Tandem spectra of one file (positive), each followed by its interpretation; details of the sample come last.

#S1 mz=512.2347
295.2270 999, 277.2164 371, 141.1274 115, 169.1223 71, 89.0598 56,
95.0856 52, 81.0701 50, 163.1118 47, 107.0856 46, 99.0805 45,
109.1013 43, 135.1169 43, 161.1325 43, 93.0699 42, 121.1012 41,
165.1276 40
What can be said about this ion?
Ranked ion formulas (unconfirmed): C21H38NO13+ 0.64; C22H42NO8S2+ 0.08. The first would be C21H34O13 as [M+NH4]+. Assuming C21H38NO13+: fragments: 295.2270 C18H31O3+, 277.2164 C18H29O2+, 169.1223 C10H17O2+, 165.1276 C11H17O+, 163.1118 C11H15O+, 161.1325 C12H17+, 141.1274 C9H17O+, 135.1169 C10H15+, 121.1012 C9H13+, 109.1013 C8H13+, 107.0856 C8H11+, 99.0805 C6H11O+, 95.0856 C7H11+, 93.0699 C7H9+, 89.0598 C4H9O2+, 81.0701 C6H9+. RT 573 s.

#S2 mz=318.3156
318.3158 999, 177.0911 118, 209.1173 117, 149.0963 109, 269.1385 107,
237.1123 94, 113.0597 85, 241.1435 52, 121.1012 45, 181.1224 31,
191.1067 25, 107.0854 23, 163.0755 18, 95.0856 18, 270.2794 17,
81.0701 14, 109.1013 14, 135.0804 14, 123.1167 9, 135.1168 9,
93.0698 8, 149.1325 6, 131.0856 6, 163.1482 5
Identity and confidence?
Fragments with one fitting formula: 149.1325 C11H17+, 135.1168 C10H15+, 123.1167 C9H15+, 121.1012 C9H13+, 113.0597 C6H9O2+, 109.1013 C8H13+, 107.0854 C8H11+, 95.0856 C7H11+, 93.0698 C7H9+, 81.0701 C6H9+. RT 574 s.

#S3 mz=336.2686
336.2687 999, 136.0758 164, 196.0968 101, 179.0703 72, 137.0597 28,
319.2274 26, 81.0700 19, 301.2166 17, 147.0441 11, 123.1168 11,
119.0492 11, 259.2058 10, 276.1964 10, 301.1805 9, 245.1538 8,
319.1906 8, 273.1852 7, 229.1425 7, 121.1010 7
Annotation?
Ion formula probably C24H34N+. A better scan would help confirm this. RT 579 s.

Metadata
Source given for the study: environmental samples
Instrument: Q Exactive
Study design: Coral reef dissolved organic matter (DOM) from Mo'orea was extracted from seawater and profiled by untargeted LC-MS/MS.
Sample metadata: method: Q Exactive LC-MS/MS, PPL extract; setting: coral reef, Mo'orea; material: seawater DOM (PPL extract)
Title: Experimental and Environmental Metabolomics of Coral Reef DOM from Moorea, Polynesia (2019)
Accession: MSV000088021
